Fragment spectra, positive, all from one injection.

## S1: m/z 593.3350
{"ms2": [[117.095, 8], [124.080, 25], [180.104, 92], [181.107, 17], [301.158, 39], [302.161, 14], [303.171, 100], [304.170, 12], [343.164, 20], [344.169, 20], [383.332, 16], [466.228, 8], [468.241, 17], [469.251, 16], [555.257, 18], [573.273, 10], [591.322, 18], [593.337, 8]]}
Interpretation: Fragments: 343.164 C19H23N2O4+, 303.171 C17H23N2O3+, 301.158 C22H21O+. Ion C33H45N4O6+, likely [M+H]+ of C33H44N4O6; structure open. Likely class: Tetrapyrroles and derivatives. (p = 0.88). Elutes at 4.7 min.
Structure candidates for C33H44N4O6 [M+H]+, most likely first: Urobilinogen, CCC1=C(C)C(Cc2[nH]c(Cc3[nH]c(CC4NC(=O)C(C)=C4CC)c(C)c3CCC(=O)O)c(CCC(=O)O)c2C)NC1=O, p=0.46; CCC1=C(C)C(Cc2[nH]c(Cc3[nH]c(CC4NC(=O)C(CC)=C4C)c(C)c3CCC(=O)O)c(CCC(=O)O)c2C)NC1=O, p=0.04; none of these, p=0.50

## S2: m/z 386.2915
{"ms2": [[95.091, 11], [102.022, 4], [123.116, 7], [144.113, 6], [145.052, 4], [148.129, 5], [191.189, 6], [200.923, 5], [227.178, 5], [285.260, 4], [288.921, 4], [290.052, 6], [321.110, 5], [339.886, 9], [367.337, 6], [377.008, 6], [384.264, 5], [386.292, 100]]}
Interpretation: Ion formula probably C21H40NO5+. A better scan would help confirm this. Elutes at 4.7 min.

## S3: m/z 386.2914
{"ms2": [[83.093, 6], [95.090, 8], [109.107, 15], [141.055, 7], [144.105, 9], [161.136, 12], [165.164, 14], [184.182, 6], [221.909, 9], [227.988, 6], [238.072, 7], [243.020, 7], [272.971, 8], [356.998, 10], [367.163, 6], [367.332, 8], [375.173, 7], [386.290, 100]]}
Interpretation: Ion formula probably C21H40NO5+. A better scan would help confirm this. Elutes at 4.7 min.

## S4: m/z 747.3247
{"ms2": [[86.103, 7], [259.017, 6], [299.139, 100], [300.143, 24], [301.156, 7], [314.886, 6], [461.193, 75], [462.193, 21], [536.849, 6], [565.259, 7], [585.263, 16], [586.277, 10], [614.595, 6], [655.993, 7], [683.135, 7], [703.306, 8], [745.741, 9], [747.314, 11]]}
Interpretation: Ion formula probably C39H47N4O11+. A better scan would help confirm this. (p = 0.71). Elutes at 4.8 min.
Structure candidates for C39H46N4O11 [M+H]+, most likely first: C=CC1=C(C)C(=Cc2[nH]c(Cc3[nH]c(C=C4NC(=O)C(C)=C4C=C)c(C)c3CCC(=O)OCC3OC(O)C(O)C(O)C3O)c(CCC(=O)O)c2C)NC1=O, p=0.25; C=CC1=C(C)C(=Cc2[nH]c(Cc3[nH]c(C=C4NC(=O)C(C)=C4C=C)c(C)c3CCC(=O)O)c(CCC(=O)OC3OC(CO)C(O)C(O)C3O)c2C)NC1=O, p=0.13; none of these, p=0.62

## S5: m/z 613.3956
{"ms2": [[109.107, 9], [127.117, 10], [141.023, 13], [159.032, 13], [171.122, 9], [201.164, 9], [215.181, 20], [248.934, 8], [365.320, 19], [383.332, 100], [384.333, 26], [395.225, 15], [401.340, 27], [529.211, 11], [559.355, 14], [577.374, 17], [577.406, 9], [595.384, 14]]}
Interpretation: Precursor loses H2O to 595.384, 2 H2O to 577.374. Peaks explained: 577.374 C33H53O8+, 401.340 C27H45O2+, 383.332 C27H43O+, 215.181 C16H23+. Ion C33H57O10+, likely [M+H]+ of C33H56O10; structure open. (p = 0.77). Elutes at 4.8 min.
Structure candidates for C33H56O10 [M+H]+, most likely first: cholestane-3,7,12,25-tetrol-3-glucuronide, CC(CCCC(C)(C)O)C1CCC2C3C(O)CC4CC(OC5OC(C(=O)O)C(O)C(O)C5O)CCC4(C)C3CC(O)C12C, p=0.22; none of these, p=0.78

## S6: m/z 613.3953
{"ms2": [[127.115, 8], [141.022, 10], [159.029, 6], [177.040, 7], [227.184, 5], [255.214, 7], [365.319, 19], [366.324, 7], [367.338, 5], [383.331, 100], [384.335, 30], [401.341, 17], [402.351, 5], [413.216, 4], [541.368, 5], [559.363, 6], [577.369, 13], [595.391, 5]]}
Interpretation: Tentatively cholestane-3,7,12,25-tetrol-3-glucuronide, CC(CCCC(C)(C)O)C1CCC2C3C(O)CC4CC(OC5OC(C(=O)O)C(O)C(O)C5O)CCC4(C)C3CC(O)C12C or a related isomer (C33H56O10, [M+H]+). (p = 0.51). Elutes at 4.8 min.
Structure candidates for C33H56O10 [M+H]+, most likely first: cholestane-3,7,12,25-tetrol-3-glucuronide, CC(CCCC(C)(C)O)C1CCC2C3C(O)CC4CC(OC5OC(C(=O)O)C(O)C(O)C5O)CCC4(C)C3CC(O)C12C, p=0.20; none of these, p=0.80

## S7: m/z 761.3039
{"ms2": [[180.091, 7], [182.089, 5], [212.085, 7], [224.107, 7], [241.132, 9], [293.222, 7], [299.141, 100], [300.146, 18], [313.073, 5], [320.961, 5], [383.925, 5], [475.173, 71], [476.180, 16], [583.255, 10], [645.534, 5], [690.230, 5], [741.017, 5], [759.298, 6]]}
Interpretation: Ion C39H45N4O12+, likely [M+H]+ of C39H44N4O12; structure open. (p = 0.78). Elutes at 4.9 min.
Structure candidates for C39H44N4O12 [M+H]+, most likely first: Bilirubin glucuronide, C=CC1=C(C)C(=Cc2[nH]c(Cc3[nH]c(C=C4NC(=O)C(C)=C4C=C)c(C)c3CCC(=O)O)c(CCC(=O)OC3OC(C(=O)O)C(O)C(O)C3O)c2C)NC1=O, p=0.22; mono(glucosyluronic acid)bilirubin, C=CC1=C(C)C(=Cc2[nH]c(Cc3[nH]c(C=C4NC(=O)C(C)=C4C=C)c(C)c3CCC(=O)OC3OC(C(=O)O)C(O)C(O)C3O)c(CCC(=O)O)c2C)NC1=O, p=0.14; C=CC1=C(C)C(=Cc2[nH]c(Cc3[nH]c(C=C4NC(=O)C(C)=C4C=C)c(C)c3CCC(=O)O)c(CCC(=O)OC3C(O)OC(C(=O)O)C(O)C3O)c2C)NC1=O, p=0.07; C=CC1=C(C)C(=CC2=NC(Cc3[nH]c(C=C4NC(=O)C(C)=C4C=C)c(C)c3CCC(=O)OC3OC(C(=O)O)C(O)C(O)C3O)C(CCC(=O)O)=C2C)NC1=O, p=0.04; C=CC1=C(C)C(=Cc2[nH]c(Cc3[nH]c(C=C4NC(=O)C(C)=C4C=C)c(C)c3CCC(=O)OC3C(O)C(O)OC(C(=O)O)C3O)c(CCC(=O)O)c2C)NC1=O, p=0.04; none of these, p=0.49

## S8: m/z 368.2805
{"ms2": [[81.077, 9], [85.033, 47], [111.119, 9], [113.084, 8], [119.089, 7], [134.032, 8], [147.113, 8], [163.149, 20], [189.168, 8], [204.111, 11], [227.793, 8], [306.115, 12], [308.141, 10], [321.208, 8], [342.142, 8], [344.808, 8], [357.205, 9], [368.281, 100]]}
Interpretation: Ion formula probably C21H38NO4+. Elutes at 4.9 min.

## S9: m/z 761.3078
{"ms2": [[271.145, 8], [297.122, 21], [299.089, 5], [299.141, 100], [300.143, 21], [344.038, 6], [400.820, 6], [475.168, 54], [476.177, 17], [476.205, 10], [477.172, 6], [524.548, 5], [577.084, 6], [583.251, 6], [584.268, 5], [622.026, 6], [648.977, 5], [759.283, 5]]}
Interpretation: Ion C39H45N4O12+, likely [M+H]+ of C39H44N4O12; structure open. A better scan would help confirm this. (p = 0.73). Elutes at 4.9 min.
Structure candidates for C39H44N4O12 [M+H]+, most likely first: Bilirubin glucuronide, C=CC1=C(C)C(=Cc2[nH]c(Cc3[nH]c(C=C4NC(=O)C(C)=C4C=C)c(C)c3CCC(=O)O)c(CCC(=O)OC3OC(C(=O)O)C(O)C(O)C3O)c2C)NC1=O, p=0.16; mono(glucosyluronic acid)bilirubin, C=CC1=C(C)C(=Cc2[nH]c(Cc3[nH]c(C=C4NC(=O)C(C)=C4C=C)c(C)c3CCC(=O)OC3OC(C(=O)O)C(O)C(O)C3O)c(CCC(=O)O)c2C)NC1=O, p=0.10; C=CC1=C(C)C(=Cc2[nH]c(Cc3[nH]c(C=C4NC(=O)C(C)=C4C=C)c(C)c3CCC(=O)O)c(CCC(=O)OC3C(O)OC(C(=O)O)C(O)C3O)c2C)NC1=O, p=0.05; C=CC1=C(C)C(=CC2=NC(Cc3[nH]c(C=C4NC(=O)C(C)=C4C=C)c(C)c3CCC(=O)OC3OC(C(=O)O)C(O)C(O)C3O)C(CCC(=O)O)=C2C)NC1=O, p=0.03; C=CC1=C(C)C(=Cc2[nH]c(Cc3[nH]c(C=C4NC(=O)C(C)=C4C=C)c(C)c3CCC(=O)OC3C(O)C(O)OC(C(=O)O)C3O)c(CCC(=O)O)c2C)NC1=O, p=0.03; none of these, p=0.63

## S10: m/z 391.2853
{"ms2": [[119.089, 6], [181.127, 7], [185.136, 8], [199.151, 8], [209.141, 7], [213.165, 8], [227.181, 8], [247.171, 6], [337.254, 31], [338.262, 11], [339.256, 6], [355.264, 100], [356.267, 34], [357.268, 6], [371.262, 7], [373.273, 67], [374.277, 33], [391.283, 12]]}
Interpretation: Precursor loses H2O to 373.273, 2 H2O to 355.264, 3 H2O to 337.254. The ion is C24H39O4+. Likely class: Steroids and steroid derivatives. A better scan would help confirm this. (p = 0.98). Elutes at 4.9 min.

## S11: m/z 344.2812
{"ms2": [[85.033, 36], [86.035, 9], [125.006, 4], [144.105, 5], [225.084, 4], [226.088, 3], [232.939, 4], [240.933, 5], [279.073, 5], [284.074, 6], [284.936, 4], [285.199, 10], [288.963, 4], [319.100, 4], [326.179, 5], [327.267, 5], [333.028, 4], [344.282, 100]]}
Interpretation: Ion formula probably C19H38NO4+. Elutes at 4.9 min.

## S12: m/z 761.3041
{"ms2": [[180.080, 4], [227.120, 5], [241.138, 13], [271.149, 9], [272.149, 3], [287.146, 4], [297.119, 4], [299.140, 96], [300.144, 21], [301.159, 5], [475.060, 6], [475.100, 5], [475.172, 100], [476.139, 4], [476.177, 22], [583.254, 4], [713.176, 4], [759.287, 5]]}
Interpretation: Main product ions: 475.060 C20H15N2O12+, 299.140 C17H19N2O3+, 241.138 C8H21N2O6+. Ion C39H45N4O12+, likely [M+H]+ of C39H44N4O12; structure open. (p = 0.88). Elutes at 4.9 min.
Structure candidates for C39H44N4O12 [M+H]+, most likely first: Bilirubin glucuronide, C=CC1=C(C)C(=Cc2[nH]c(Cc3[nH]c(C=C4NC(=O)C(C)=C4C=C)c(C)c3CCC(=O)O)c(CCC(=O)OC3OC(C(=O)O)C(O)C(O)C3O)c2C)NC1=O, p=0.25; mono(glucosyluronic acid)bilirubin, C=CC1=C(C)C(=Cc2[nH]c(Cc3[nH]c(C=C4NC(=O)C(C)=C4C=C)c(C)c3CCC(=O)OC3OC(C(=O)O)C(O)C(O)C3O)c(CCC(=O)O)c2C)NC1=O, p=0.21; C=CC1=C(C)C(=Cc2[nH]c(Cc3[nH]c(C=C4NC(=O)C(C)=C4C=C)c(C)c3CCC(=O)O)c(CCC(=O)OC3C(O)OC(C(=O)O)C(O)C3O)c2C)NC1=O, p=0.06; none of these, p=0.48

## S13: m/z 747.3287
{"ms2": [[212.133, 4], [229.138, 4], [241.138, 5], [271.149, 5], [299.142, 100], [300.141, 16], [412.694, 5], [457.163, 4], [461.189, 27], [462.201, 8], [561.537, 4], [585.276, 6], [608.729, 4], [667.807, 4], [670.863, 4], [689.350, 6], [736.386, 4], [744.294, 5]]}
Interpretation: Ion formula probably C39H47N4O11+. A better scan would help confirm this. (p = 0.68). Elutes at 4.9 min.
Structure candidates for C39H46N4O11 [M+H]+, most likely first: C=CC1=C(C)C(=Cc2[nH]c(Cc3[nH]c(C=C4NC(=O)C(C)=C4C=C)c(C)c3CCC(=O)OCC3OC(O)C(O)C(O)C3O)c(CCC(=O)O)c2C)NC1=O, p=0.25; C=CC1=C(C)C(=Cc2[nH]c(Cc3[nH]c(C=C4NC(=O)C(C)=C4C=C)c(C)c3CCC(=O)O)c(CCC(=O)OC3OC(CO)C(O)C(O)C3O)c2C)NC1=O, p=0.05; none of these, p=0.70

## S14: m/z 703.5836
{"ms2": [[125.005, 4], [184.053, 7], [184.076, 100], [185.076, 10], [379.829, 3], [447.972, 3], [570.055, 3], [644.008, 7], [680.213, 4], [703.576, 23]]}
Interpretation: Candidate ion formulas, none certain: C39H79N2O8+, score 0.08. Elutes at 4.9 min.

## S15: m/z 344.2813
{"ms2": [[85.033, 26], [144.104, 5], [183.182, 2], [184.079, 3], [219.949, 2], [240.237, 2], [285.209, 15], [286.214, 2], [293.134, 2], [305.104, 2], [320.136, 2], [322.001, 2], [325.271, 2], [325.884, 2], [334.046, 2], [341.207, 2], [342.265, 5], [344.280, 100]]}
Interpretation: Precursor loses C3H9N to 285.209. Ion formula probably C19H38NO4+. Elutes at 4.9 min.

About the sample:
Organism: Homo sapiens
MS platform: impact
Clinical group: healthy
Material: feces
Time: day 2
Method: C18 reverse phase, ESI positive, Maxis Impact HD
Extract: ethanol-water (9:1)
Dataset: Malawi Legume Study
Keywords: Stool, metabolomics
